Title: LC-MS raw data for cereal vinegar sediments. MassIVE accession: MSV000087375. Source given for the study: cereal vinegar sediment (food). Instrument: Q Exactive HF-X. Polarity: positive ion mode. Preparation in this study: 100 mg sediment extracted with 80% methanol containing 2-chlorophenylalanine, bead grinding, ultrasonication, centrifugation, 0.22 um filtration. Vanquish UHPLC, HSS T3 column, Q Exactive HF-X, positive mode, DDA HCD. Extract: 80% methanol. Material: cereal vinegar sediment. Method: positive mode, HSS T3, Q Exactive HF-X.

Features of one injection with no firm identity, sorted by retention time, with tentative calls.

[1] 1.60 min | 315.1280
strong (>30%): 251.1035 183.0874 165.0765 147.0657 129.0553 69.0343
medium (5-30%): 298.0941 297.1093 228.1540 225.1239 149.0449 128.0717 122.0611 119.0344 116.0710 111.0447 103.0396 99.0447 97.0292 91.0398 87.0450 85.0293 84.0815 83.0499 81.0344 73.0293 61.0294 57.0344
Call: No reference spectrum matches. No confident formula. Mass differences fit C5H8O4 to 183.0874. By mass alone: 165.0765 C6H13O5+, 149.0449 C5H9O5+, 147.0657 C6H11O4+, 129.0553 C6H9O3+, 128.0717 C6H10NO2+, 122.0611 C7H8NO+, 119.0344 C4H7O4+, 116.0710 C5H10NO2+, 111.0447 C6H7O2+, 103.0396 C4H7O3+, 99.0447 C5H7O2+, 97.0292 C5H5O2+, 91.0398 C3H7O3+, 87.0450 C4H7O2+, 85.0293 C4H5O2+, 84.0815 C5H10N+, 83.0499 C5H7O+, 73.0293 C3H5O2+, 69.0343 C4H5O+.

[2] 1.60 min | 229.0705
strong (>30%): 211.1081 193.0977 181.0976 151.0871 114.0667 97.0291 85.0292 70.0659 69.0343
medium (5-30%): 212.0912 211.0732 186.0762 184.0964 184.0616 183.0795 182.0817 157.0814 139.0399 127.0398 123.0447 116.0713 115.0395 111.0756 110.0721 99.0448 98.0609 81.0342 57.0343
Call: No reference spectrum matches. No confident formula. Mass differences fit C5H8O4 to 97.0291. By mass alone: 139.0399 C7H7O3+, 127.0398 C6H7O3+, 123.0447 C7H7O2+, 115.0395 C5H7O3+, 114.0667 C4H8N3O+, 110.0721 C5H8N3+, 99.0448 C5H7O2+, 98.0609 C5H8NO+, 97.0291 C5H5O2+, 85.0292 C4H5O2+, 81.0342 C5H5O+, 70.0659 C4H8N+, 69.0343 C4H5O+, 57.0343 C3H5O+. Possible markers: 70.0659 (proline immonium).

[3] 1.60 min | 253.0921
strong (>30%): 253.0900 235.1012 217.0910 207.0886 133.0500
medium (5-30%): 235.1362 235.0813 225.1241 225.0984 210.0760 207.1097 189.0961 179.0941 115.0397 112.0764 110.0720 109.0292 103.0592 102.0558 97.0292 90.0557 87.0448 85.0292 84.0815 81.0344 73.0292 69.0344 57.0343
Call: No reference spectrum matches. No confident formula. Mass differences fit CH2O2 to 207.0886, C6H12O6 to 73.0292. By mass alone: 133.0500 C5H9O4+, 115.0397 C5H7O3+, 112.0764 C6H10NO+, 110.0720 C5H8N3+, 102.0558 C4H8NO2+, 90.0557 C3H8NO2+, 87.0448 C4H7O2+, 85.0292 C4H5O2+, 84.0815 C5H10N+, 81.0344 C5H5O+, 73.0292 C3H5O2+. Possible markers: 84.0815 (lysine or pipecolate immonium).

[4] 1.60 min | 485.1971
strong (>30%): 116.0713 [C5H10NO2+]
medium (5-30%): 467.1654 401.1593 383.1476 [C17H23N2O8+] 352.1234 339.1575 [C16H23N2O6+] 334.1144 [C13H20NO9+] 306.1219 298.0945 288.1086 [C12H18NO7+] 286.0927 239.1040 [C11H15N2O4+] 221.1224 204.0879 [C8H14NO5+] 190.0719 [C7H12NO5+] 168.0662 [C8H10NO3+] 161.0929 [C6H13N2O3+] 144.0663 [C6H10NO3+] 127.0402 [C6H7O3+] 126.0557 [C6H8NO2+] 97.0290 [C5H5O2+] 85.0292 [C4H5O2+] 73.0292 [C3H5O2+] 70.0659 [C4H8N+]
weak (<5%): 431.1605 269.1135 220.1184 [C9H18NO5+] 81.0344 [C5H5O+]
Call: Ion formula probably C18H33N2O13+. This ion alone may not settle the call. Confidence 0.87.

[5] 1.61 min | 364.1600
strong (>30%): 364.1640 [C15H26NO9+ (precursor)] 346.1519 [C15H24NO8+] 232.1190 [C10H18NO5+]
medium (5-30%): 347.1521 347.0980 346.1153 328.1415 [C15H22NO7+] 328.1041 238.0719 214.1080 [C10H16NO4+] 203.1509 202.1077 [C9H16NO4+] 88.0877 73.0283 [C3H5O2+] 70.0651 [C4H8N+]
weak (<5%): 318.1203 [C13H20NO8+] 310.0944 300.1090 [C13H18NO7+] 285.1926 260.1138 [C11H18NO6+] 203.0524 202.0711 [C8H12NO5+] 201.1715 158.1298 128.0711 [C6H10NO2+] 97.0291 [C5H5O2+] 88.0400 [C3H6NO2+] 57.0336 [C3H5O+]
Call: Likely formula C15H25NO9 ([M+H]+, ion C15H26NO9+). Confidence 0.74.

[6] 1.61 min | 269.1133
strong (>30%): 269.1144 [C12H17N2O5+ (precursor)] 224.1048
medium (5-30%): 252.0863 251.1029 [C12H15N2O4+] 242.1028 [C11H16NO5+] 238.0717 [C11H12NO5+] 174.1131 174.0770 [C7H12NO4+] 168.0665 [C8H10NO3+] 152.0710 [C8H10NO2+] 141.0186 [C6H5O4+] 128.0712 [C6H10NO2+] 124.0401 [C6H6NO2+] 122.0608 [C7H8NO+] 111.0447 [C6H7O2+] 108.0451 [C6H6NO+] 98.0972 [C6H12N+] 97.0292 [C5H5O2+] 96.0452 [C5H6NO+] 84.0815 [C5H10N+] 81.0342 [C5H5O+] 70.0660 [C4H8N+]
weak (<5%): 223.1078 [C11H15N2O3+] 179.0813 93.0553 [C3H9O3+] 86.0971 [C5H12N+] 69.0344 [C4H5O+] 57.0344 [C3H5O+]
Call: Ion formula probably C12H17N2O5+. Confidence 0.83.

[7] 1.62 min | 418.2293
strong (>30%): 418.2340 [C17H32N5O7+ (precursor)] 400.2219 [C17H30N5O6+] 319.1625 [C12H23N4O6+]
medium (5-30%): 400.1263 383.1948 [C17H27N4O6+] 352.1517 301.1520 [C12H21N4O5+] 275.1320 257.1206 256.1305 [C11H18N3O4+] 256.0863 [C14H12N2O3+•] 255.0987 [C11H15N2O5+] 215.1401 [C10H19N2O3+] 204.0988 [C7H14N3O4+] 116.0712 [C5H10NO2+] 72.0816 [C4H10N+] 70.0660 [C4H8N+]
weak (<5%): 401.2093 302.1353 [C12H20N3O6+] 286.1395 286.0970 274.1333 257.1608 142.0862 [C7H12NO2+] 130.0867 [C6H12NO2+] 129.1024 [C6H13N2O+] 97.0291 [C5H5O2+] 84.0815 [C5H10N+]
Call: Ion formula probably C17H32N5O7+. Confidence 0.53.

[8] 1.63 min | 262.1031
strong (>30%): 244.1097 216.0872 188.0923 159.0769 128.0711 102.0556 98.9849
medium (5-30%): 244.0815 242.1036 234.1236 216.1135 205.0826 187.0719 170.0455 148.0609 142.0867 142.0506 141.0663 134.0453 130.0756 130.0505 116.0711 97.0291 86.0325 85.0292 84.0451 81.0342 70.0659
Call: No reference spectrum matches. No confident formula. Mass differences fit C2H5NO2 to 187.0719. By mass alone: 170.0455 C7H8NO4+, 159.0769 C6H11N2O3+, 148.0609 C5H10NO4+, 142.0506 C6H8NO3+, 141.0663 C6H9N2O2+, 130.0505 C5H8NO3+, 128.0711 C6H10NO2+, 116.0711 C5H10NO2+, 102.0556 C4H8NO2+, 97.0291 C5H5O2+, 85.0292 C4H5O2+, 84.0451 C4H6NO+, 81.0342 C5H5O+, 70.0659 C4H8N+. Possible markers: 70.0659 (proline immonium).

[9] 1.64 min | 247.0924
strong (>30%): 247.0935 [C9H15N2O6+ (precursor)]
medium (5-30%): 230.1031 229.0845 202.1078 131.0820 [C5H11N2O2+] 98.9848 97.0291 [C5H5O2+] 70.0659 [C4H8N+]
weak (<5%): 229.1236 212.0921 202.0726 [C8H12NO5+] 201.1244 201.0913 184.0976 182.0818 173.0215 144.0661 [C6H10NO3+] 142.0867 [C7H12NO2+] 138.0554 [C7H8NO2+] 116.0711 [C5H10NO2+] 115.0396 [C5H7O3+] 104.0712 [C4H10NO2+] 98.0607 [C5H8NO+] 87.0448 [C4H7O2+] 86.0608 [C4H8NO+] 84.0815 [C5H10N+] 71.0692 69.0343 [C4H5O+]
Call: Ion formula probably C9H15N2O6+. Confidence 0.58.

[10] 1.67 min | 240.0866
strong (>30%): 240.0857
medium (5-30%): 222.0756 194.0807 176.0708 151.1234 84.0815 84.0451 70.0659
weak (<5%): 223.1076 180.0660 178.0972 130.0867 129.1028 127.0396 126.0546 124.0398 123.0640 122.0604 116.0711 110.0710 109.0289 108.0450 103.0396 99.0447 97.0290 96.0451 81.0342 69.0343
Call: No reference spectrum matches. No confident formula. Mass differences fit C2H4O2 to 180.0660, CH2O2 + H2O to 176.0708, C5H8O4 to 108.0450. By mass alone: 130.0867 C6H12NO2+, 127.0396 C6H7O3+, 124.0398 C6H6NO2+, 122.0604 C7H8NO+, 116.0711 C5H10NO2+, 109.0289 C6H5O2+, 108.0450 C6H6NO+, 103.0396 C4H7O3+, 99.0447 C5H7O2+, 97.0290 C5H5O2+, 96.0451 C5H6NO+, 84.0815 C5H10N+, 84.0451 C4H6NO+, 81.0342 C5H5O+, 70.0659 C4H8N+, 69.0343 C4H5O+. Possible markers: 84.0815 (lysine or pipecolate immonium), 84.0451 (glutamate or glutamine fragment), 70.0659 (proline immonium).

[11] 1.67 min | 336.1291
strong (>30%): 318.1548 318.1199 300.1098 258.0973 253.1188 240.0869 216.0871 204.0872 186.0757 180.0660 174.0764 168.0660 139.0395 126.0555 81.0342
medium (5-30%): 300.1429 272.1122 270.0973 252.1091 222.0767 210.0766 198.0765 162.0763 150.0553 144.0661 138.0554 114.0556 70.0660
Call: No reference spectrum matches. No confident formula. Mass differences fit H2O to 318.1199, 2 H2O to 300.1098, C5H8O4 to 204.0872, C6H10O5 to 174.0764. By mass alone: 168.0660 C8H10NO3+, 144.0661 C6H10NO3+, 139.0395 C7H7O3+, 138.0554 C7H8NO2+, 126.0555 C6H8NO2+, 114.0556 C5H8NO2+, 81.0342 C5H5O+, 70.0660 C4H8N+. Possible markers: 70.0660 (proline immonium).

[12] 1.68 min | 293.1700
strong (>30%): 209.1292 [C11H17N2O2+] 140.0711 [C7H10NO2+] 112.0763 [C6H10NO+]
medium (5-30%): 276.1087 275.1613 [C12H23N2O5+] 275.1320 258.0987 257.1502 [C12H21N2O4+] 247.0971 239.1398 [C12H19N2O3+] 229.0827 221.1291 [C12H17N2O2+] 173.0647 168.0660 143.1184 [C7H15N2O+] 132.0660 [C5H10NO3+] 131.1183 [C6H15N2O+] 131.0540 130.0504 [C5H8NO3+] 125.0005 122.0606 [C7H8NO+] 114.0919 [C6H12NO+] 102.0557 [C4H8NO2+] 97.0291 [C5H5O2+] 86.0609 [C4H8NO+] 84.0816 [C5H10N+] 70.0659 [C4H8N+]
weak (<5%): 110.0720
Call: Likely formula C12H24N2O6 ([M+H]+, ion C12H25N2O6+). Confidence 0.84.

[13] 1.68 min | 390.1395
strong (>30%): 390.1421 [C16H24NO10+ (precursor)]
medium (5-30%): 372.1306 [C16H22NO9+] 258.0972 228.1356 228.0859 96.0451 [C5H6NO+]
weak (<5%): 354.1666 354.1216 344.1437 336.1561 324.1927 306.1469 302.0887 [C12H16NO8+] 284.0772 [C12H14NO7+] 240.0858 227.1396 210.0757 204.0995 187.0721 184.0745 [C9H12O4+•] 168.0658 [C8H10NO3+] 128.0713 [C6H10NO2+] 104.1077 [C5H14NO+] 97.0292 [C5H5O2+] 85.0292 [C4H5O2+] 84.0815 [C5H10N+] 81.0343 [C5H5O+] 70.0659 [C4H8N+]
Call: Ion formula probably C16H24NO10+. This ion alone may not settle the call. Confidence 0.73.

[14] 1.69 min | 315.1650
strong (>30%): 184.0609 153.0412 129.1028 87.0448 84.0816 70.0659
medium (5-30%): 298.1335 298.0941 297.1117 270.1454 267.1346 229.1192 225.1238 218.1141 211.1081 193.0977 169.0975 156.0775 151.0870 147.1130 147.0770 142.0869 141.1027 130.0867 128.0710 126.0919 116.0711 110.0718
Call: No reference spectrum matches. No confident formula. Mass differences fit CH3NO to 270.1454. By mass alone: 169.0975 C8H13N2O2+, 151.0870 C8H11N2O+, 147.1130 C6H15N2O2+, 147.0770 C5H11N2O3+, 142.0869 C7H12NO2+, 141.1027 C7H13N2O+, 130.0867 C6H12NO2+, 129.1028 C6H13N2O+, 128.0710 C6H10NO2+, 126.0919 C7H12NO+, 116.0711 C5H10NO2+, 110.0718 C5H8N3+, 87.0448 C4H7O2+, 84.0816 C5H10N+, 70.0659 C4H8N+. Possible markers: 110.0718 (histidine immonium), 84.0816 (lysine or pipecolate immonium), 70.0659 (proline immonium).

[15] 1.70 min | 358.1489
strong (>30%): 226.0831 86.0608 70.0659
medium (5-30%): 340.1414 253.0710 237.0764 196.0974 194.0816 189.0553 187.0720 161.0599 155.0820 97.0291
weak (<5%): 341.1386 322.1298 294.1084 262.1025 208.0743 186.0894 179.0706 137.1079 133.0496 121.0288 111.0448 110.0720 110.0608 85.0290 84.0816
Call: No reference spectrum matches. No confident formula. Mass differences fit C6H10O5 to 196.0974. By mass alone: 155.0820 C7H11N2O2+, 97.0291 C5H5O2+, 86.0608 C4H8NO+, 70.0659 C4H8N+. Possible markers: 70.0659 (proline immonium).

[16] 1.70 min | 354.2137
strong (>30%): 156.0773 [C6H10N3O2+]
medium (5-30%): 336.1287 318.1195 300.1081 258.0974 255.1458 [C11H19N4O3+] 222.0995 [C9H12N5O2+] 210.0771 [C10H12NO4+] 204.0873 186.0766 [C8H12NO4+] 180.0659 [C9H10NO3+] 171.1497 [C9H19N2O+] 168.0661 [C8H10NO3+] 110.0719 [C5H8N3+] 72.0816 [C4H10N+] 70.0659 [C4H8N+]
weak (<5%): 282.0983 271.0814 270.0966 240.0868 222.0770 211.0601 199.1445 150.0554 139.0395 118.0868 [C5H12NO2+] 97.0292 84.0816
Call: [M+H]+ of C16H27N5O4; a weak lead is CC(C)C(N)C(=O)NC(C(=O)NC(Cc1cnc[nH]1)C(=O)O)C(C)C or something close to it. Class: Polypeptides. Confidence 0.52.
Possible structures for C16H27N5O4 [M+H]+ (probability): CC(C)C(N)C(=O)NC(C(=O)NC(Cc1cnc[nH]1)C(=O)O)C(C)C (0.18) | other (0.82)

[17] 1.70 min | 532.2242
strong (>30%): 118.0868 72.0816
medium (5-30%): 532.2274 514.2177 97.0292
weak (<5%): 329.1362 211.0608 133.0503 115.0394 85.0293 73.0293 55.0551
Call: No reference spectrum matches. No confident formula. By mass alone: 118.0868 C5H12NO2+, 97.0292 C5H5O2+, 72.0816 C4H10N+.

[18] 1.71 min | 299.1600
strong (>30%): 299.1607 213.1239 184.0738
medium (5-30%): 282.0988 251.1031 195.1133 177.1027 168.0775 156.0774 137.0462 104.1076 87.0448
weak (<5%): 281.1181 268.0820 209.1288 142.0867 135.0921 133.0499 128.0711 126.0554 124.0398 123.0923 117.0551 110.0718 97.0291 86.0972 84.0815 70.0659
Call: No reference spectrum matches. Candidate ion formulas, none certain: C14H23N2O5+, score 0.40. By mass alone: 142.0867 C7H12NO2+, 137.0462 C5H5N4O+, 135.0921 C8H11N2+, 110.0718 C5H8N3+, 104.1076 C5H14NO+, 97.0291 C5H5O2+, 87.0448 C4H7O2+, 86.0972 C5H12N+. Possible markers: 104.1076 (choline).

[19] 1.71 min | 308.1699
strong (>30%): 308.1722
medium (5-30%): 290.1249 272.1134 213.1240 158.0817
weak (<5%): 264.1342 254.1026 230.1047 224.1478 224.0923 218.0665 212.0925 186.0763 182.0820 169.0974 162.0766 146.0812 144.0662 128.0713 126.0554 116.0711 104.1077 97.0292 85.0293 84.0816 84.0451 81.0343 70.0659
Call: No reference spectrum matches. No confident formula. By mass alone: 162.0766 C6H12NO4+, 158.0817 C7H12NO3+, 144.0662 C6H10NO3+, 128.0713 C6H10NO2+, 126.0554 C6H8NO2+, 116.0711 C5H10NO2+, 104.1077 C5H14NO+, 97.0292 C5H5O2+, 85.0293 C4H5O2+, 84.0816 C5H10N+, 84.0451 C4H6NO+, 81.0343 C5H5O+, 70.0659 C4H8N+. Possible markers: 104.1077 (choline), 70.0659 (proline immonium).
